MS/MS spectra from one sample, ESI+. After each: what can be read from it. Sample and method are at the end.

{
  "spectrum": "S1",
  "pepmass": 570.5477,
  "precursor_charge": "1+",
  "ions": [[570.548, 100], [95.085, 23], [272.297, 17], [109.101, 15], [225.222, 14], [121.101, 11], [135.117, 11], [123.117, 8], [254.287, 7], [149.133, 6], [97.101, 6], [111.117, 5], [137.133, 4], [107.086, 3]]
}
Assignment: Low-mass fragments fit 149.133 C11H17+, 137.133 C10H17+, 135.117 C10H15+, 123.117 C9H15+, 121.101 C9H13+, 111.117 C8H15+, 109.101 C8H13+, 107.086 C8H11+, 97.101 C7H13+, 95.085 C7H11+. Retention 15.5 min.

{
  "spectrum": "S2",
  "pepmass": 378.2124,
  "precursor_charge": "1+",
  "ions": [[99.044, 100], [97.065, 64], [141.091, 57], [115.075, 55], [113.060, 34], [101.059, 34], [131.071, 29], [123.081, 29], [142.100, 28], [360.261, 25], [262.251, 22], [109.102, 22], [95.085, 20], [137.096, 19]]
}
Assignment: Best ion formula, uncertain: C17H32NO8+. This spectrum alone may not be enough to confirm it. Confidence 0.62. Retention 15.6 min.
Fragment ions: 95.085: C7H11+; 97.065: C6H9O+; 99.044: C5H7O2+; 101.059: C5H9O2+; 109.102: C8H13+; 113.060: C6H9O2+; 115.075: C6H11O2+; 123.081: C8H11O+; 131.071: C6H11O3+; 137.096: C9H13O+; 141.091: C8H13O2+

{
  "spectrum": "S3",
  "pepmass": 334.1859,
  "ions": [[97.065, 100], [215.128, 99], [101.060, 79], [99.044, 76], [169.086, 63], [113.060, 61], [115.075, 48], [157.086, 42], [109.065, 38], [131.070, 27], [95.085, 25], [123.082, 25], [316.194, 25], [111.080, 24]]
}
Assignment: Best ion formula, uncertain: C15H28NO7+. This spectrum alone may not be enough to confirm it. Confidence 0.80. Retention 15.7 min.
Fragment ions: 95.085: C7H11+; 97.065: C6H9O+; 99.044: C5H7O2+; 101.060: C5H9O2+; 109.065: C7H9O+; 111.080: C7H11O+; 113.060: C6H9O2+; 115.075: C6H11O2+; 131.070: C6H11O3+; 157.086: C8H13O3+; 169.086: C9H13O3+; 215.128: C11H19O4+

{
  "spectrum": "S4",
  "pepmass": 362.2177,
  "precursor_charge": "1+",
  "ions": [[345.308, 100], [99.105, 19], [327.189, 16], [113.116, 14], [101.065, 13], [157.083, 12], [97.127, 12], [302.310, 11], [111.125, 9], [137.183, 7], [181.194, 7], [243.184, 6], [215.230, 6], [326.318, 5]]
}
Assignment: The ion is C17H32NO7+. A better scan would help confirm this. Retention 15.8 min.

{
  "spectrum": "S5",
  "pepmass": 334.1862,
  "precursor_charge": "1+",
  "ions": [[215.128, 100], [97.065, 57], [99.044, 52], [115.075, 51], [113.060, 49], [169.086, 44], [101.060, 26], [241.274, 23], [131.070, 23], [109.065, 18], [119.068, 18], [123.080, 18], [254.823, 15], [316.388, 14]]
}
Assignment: Best ion formula, uncertain: C15H28NO7+. This spectrum alone may not be enough to confirm it. Confidence 0.82. Retention 15.8 min.
Fragment ions: 97.065: C6H9O+; 99.044: C5H7O2+; 101.060: C5H9O2+; 109.065: C7H9O+; 113.060: C6H9O2+; 115.075: C6H11O2+; 123.080: C8H11O+; 131.070: C6H11O3+; 169.086: C9H13O3+; 215.128: C11H19O4+

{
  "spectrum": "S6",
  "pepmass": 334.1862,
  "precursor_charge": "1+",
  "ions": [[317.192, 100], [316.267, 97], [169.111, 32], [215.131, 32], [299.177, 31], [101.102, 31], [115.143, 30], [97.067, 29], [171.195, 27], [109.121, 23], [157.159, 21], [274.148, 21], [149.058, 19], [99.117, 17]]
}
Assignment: Low-mass fragments fit 157.159 C10H21O+, 99.117 C7H15+. Retention 15.8 min.

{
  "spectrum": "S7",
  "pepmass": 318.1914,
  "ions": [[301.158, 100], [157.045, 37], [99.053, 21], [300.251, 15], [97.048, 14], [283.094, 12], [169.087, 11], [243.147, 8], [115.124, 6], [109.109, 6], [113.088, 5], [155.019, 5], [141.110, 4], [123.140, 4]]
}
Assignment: The ion is C15H28NO6+. A better scan would help confirm this. Some main peaks are unassigned, so the spectrum may be mixed. Retention 15.8 min.

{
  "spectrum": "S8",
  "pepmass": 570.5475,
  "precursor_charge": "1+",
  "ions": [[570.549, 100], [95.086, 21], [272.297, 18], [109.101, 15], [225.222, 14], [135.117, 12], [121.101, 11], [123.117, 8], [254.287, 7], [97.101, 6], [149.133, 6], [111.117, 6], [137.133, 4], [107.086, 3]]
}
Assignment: Low-mass fragments fit 149.133 C11H17+, 137.133 C10H17+, 135.117 C10H15+, 123.117 C9H15+, 121.101 C9H13+, 111.117 C8H15+, 109.101 C8H13+, 107.086 C8H11+, 97.101 C7H13+, 95.086 C7H11+. Retention 15.8 min.

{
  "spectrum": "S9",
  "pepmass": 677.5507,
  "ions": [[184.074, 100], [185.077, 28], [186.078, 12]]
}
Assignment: Best ion formula, uncertain: C37H76N2O6P+. What was isolated is the M+2 isotope of that ion. Confidence 0.55. Retention 15.9 min.

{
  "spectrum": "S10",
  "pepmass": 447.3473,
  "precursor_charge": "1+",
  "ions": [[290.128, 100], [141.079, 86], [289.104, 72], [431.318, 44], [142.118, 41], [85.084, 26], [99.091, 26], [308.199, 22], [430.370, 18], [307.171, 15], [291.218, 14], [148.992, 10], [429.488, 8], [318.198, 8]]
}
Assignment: Best ion formula, uncertain: C28H47O4+. A better scan would help confirm this. Some main peaks are unassigned, so the spectrum may be mixed. Retention 16.0 min.

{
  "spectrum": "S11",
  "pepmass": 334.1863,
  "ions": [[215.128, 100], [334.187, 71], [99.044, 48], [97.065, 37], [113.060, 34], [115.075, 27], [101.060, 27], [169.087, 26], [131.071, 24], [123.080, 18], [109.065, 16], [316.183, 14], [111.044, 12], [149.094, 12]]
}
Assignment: Best ion formula, uncertain: C15H28NO7+. This spectrum alone may not be enough to confirm it. Confidence 0.82. Retention 16.0 min.
Fragment ions: 97.065: C6H9O+; 99.044: C5H7O2+; 101.060: C5H9O2+; 109.065: C7H9O+; 111.044: C6H7O2+; 113.060: C6H9O2+; 115.075: C6H11O2+; 123.080: C8H11O+; 131.071: C6H11O3+; 169.087: C9H13O3+; 215.128: C11H19O4+; 334.187: precursor

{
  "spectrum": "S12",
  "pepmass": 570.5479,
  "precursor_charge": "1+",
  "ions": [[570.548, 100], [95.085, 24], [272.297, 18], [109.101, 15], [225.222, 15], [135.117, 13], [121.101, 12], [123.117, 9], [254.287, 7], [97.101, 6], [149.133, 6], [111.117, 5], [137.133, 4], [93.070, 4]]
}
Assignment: Low-mass fragments fit 149.133 C11H17+, 137.133 C10H17+, 135.117 C10H15+, 123.117 C9H15+, 121.101 C9H13+, 111.117 C8H15+, 109.101 C8H13+, 97.101 C7H13+, 95.085 C7H11+, 93.070 C7H9+. Retention 16.1 min.

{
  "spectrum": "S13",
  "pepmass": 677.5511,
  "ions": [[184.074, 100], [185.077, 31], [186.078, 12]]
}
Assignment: Best ion formula, uncertain: C37H76N2O6P+. What was isolated is the M+2 isotope of that ion. Confidence 0.52. Retention 16.1 min.

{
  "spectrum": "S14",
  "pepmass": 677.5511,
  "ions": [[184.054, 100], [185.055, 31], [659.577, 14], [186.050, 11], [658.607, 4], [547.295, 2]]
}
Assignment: Best ion formula, uncertain: C37H76N2O6P+. What was isolated is the M+2 isotope of that ion. Retention 16.1 min.

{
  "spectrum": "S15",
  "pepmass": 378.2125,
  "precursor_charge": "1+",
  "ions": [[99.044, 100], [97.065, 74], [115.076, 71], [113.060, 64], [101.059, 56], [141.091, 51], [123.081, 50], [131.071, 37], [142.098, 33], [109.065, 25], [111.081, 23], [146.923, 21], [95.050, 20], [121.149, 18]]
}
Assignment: Best ion formula, uncertain: C17H32NO8+. A better scan would help confirm this. Confidence 0.73. Retention 16.1 min.
Fragment ions: 95.050: C6H7O+; 97.065: C6H9O+; 99.044: C5H7O2+; 109.065: C7H9O+; 111.081: C7H11O+; 113.060: C6H9O2+; 115.076: C6H11O2+; 123.081: C8H11O+; 131.071: C6H11O3+; 141.091: C8H13O2+

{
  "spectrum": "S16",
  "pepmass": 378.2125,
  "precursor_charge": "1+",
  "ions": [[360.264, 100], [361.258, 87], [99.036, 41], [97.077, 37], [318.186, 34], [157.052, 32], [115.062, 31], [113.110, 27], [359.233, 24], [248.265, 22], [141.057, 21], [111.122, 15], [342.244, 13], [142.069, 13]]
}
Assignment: Best ion formula, uncertain: C17H32NO8+. A better scan would help confirm this. Retention 16.1 min.

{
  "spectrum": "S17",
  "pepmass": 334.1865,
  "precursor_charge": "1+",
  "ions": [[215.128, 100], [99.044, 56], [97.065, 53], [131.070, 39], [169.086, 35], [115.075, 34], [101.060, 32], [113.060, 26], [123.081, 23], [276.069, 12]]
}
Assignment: Best ion formula, uncertain: C15H28NO7+. This spectrum alone may not be enough to confirm it. Confidence 0.78. Retention 16.2 min.
Fragment ions: 97.065: C6H9O+; 99.044: C5H7O2+; 101.060: C5H9O2+; 113.060: C6H9O2+; 115.075: C6H11O2+; 123.081: C8H11O+; 131.070: C6H11O3+; 169.086: C9H13O3+; 215.128: C11H19O4+

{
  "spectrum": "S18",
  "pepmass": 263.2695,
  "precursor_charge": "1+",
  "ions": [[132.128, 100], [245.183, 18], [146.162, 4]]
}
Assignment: Best ion formula, uncertain: C14H35N2O2+. A better scan would help confirm this. Some main peaks are unassigned, so the spectrum may be mixed. Retention 16.3 min.

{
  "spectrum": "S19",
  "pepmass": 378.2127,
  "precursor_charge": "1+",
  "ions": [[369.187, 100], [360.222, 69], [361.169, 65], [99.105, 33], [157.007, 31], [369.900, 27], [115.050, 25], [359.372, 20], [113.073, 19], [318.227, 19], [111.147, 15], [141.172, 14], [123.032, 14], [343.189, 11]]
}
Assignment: Best ion formula, uncertain: C17H32NO8+. A better scan would help confirm this. Retention 16.4 min.

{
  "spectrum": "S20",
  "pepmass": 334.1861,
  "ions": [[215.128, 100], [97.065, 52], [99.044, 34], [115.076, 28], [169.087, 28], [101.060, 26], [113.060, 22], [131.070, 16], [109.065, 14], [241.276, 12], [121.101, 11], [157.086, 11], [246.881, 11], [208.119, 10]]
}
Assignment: Best ion formula, uncertain: C15H28NO7+. This spectrum alone may not be enough to confirm it. Confidence 0.82. Retention 16.4 min.
Fragment ions: 97.065: C6H9O+; 99.044: C5H7O2+; 101.060: C5H9O2+; 109.065: C7H9O+; 113.060: C6H9O2+; 115.076: C6H11O2+; 121.101: C9H13+; 131.070: C6H11O3+; 157.086: C8H13O3+; 169.087: C9H13O3+; 208.119: C8H18NO5+; 215.128: C11H19O4+

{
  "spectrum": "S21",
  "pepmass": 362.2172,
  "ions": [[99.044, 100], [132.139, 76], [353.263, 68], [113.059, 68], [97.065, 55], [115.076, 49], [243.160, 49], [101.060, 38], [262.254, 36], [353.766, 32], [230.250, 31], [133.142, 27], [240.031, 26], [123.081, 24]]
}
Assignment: The ion is C17H32NO7+. A better scan would help confirm this. Confidence 0.95. Retention 16.5 min.
Fragment ions: 97.065: C6H9O+; 99.044: C5H7O2+; 101.060: C5H9O2+; 113.059: C6H9O2+; 115.076: C6H11O2+; 123.081: C8H11O+; 243.160: C13H23O4+

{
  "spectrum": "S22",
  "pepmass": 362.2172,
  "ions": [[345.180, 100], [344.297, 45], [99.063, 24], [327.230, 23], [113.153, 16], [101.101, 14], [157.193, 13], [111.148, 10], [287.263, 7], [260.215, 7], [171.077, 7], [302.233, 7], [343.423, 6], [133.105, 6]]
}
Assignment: The ion is C17H32NO7+. A better scan would help confirm this. Retention 16.5 min.

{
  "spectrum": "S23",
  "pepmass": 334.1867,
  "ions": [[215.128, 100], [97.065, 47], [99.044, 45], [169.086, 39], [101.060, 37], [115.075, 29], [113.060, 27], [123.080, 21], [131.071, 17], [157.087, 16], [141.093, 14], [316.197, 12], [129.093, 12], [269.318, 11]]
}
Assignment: Best ion formula, uncertain: C15H28NO7+. This spectrum alone may not be enough to confirm it. Confidence 0.76. Retention 16.7 min.
Fragment ions: 97.065: C6H9O+; 99.044: C5H7O2+; 101.060: C5H9O2+; 113.060: C6H9O2+; 115.075: C6H11O2+; 123.080: C8H11O+; 131.071: C6H11O3+; 157.087: C8H13O3+; 169.086: C9H13O3+; 215.128: C11H19O4+

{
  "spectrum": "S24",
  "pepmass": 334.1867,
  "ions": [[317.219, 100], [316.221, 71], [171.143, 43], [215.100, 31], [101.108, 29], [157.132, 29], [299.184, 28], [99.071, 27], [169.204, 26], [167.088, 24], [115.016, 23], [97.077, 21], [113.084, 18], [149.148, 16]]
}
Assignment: Low-mass fragments fit 101.108 C5H13N2+. Retention 16.8 min.

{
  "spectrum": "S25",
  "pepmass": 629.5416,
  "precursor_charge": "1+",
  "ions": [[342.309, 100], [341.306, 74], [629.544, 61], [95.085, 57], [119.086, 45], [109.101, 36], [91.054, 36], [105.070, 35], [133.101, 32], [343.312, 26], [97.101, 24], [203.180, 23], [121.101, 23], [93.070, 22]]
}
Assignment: Best ion formula, uncertain: C41H71O4+. What was isolated is the M+2 isotope of that ion. Confidence 0.85. Retention 17.0 min.

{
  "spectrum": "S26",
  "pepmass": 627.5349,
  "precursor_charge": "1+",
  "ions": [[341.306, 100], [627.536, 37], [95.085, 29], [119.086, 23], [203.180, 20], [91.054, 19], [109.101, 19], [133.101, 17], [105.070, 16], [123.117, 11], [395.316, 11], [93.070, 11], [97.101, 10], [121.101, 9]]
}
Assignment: Best ion formula, uncertain: C41H71O4+. Retention 17.1 min.
Fragment ions: 91.054: C7H7+; 93.070: C7H9+; 95.085: C7H11+; 97.101: C7H13+; 105.070: C8H9+; 109.101: C8H13+; 119.086: C9H11+; 121.101: C9H13+; 123.117: C9H15+; 133.101: C10H13+; 203.180: C15H23+; 341.306: C21H41O3+; 395.316: C24H43O4+; 627.536: precursor

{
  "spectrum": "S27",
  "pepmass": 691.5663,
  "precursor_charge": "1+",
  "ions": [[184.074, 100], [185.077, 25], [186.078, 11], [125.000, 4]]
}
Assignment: Likely inorganic or metal-containing ion. A better scan would help confirm this. Confidence 0.71. Retention 17.2 min.

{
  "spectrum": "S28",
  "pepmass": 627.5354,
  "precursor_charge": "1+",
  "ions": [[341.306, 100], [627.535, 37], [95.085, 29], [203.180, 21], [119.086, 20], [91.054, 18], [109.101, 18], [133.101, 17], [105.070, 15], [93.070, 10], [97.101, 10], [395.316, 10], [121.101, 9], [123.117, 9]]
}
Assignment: Best ion formula, uncertain: C41H71O4+. Retention 17.2 min.
Fragment ions: 91.054: C7H7+; 93.070: C7H9+; 95.085: C7H11+; 97.101: C7H13+; 105.070: C8H9+; 109.101: C8H13+; 119.086: C9H11+; 121.101: C9H13+; 123.117: C9H15+; 133.101: C10H13+; 203.180: C15H23+; 341.306: C21H41O3+; 395.316: C24H43O4+; 627.535: precursor

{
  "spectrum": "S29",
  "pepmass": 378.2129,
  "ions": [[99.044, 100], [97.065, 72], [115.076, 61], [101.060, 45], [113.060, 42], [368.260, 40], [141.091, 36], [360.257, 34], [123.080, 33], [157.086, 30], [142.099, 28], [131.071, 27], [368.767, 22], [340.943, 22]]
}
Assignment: Low-mass fragments fit 157.086 C8H13O3+, 123.080 C8H11O+, 115.076 C6H11O2+, 113.060 C6H9O2+, 101.060 C5H9O2+, 99.044 C5H7O2+, 97.065 C6H9O+. Candidate ion formulas, none certain: C17H32NO8+ 0.36. Retention 17.4 min.

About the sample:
Instrument: LTQ Velos ETD
This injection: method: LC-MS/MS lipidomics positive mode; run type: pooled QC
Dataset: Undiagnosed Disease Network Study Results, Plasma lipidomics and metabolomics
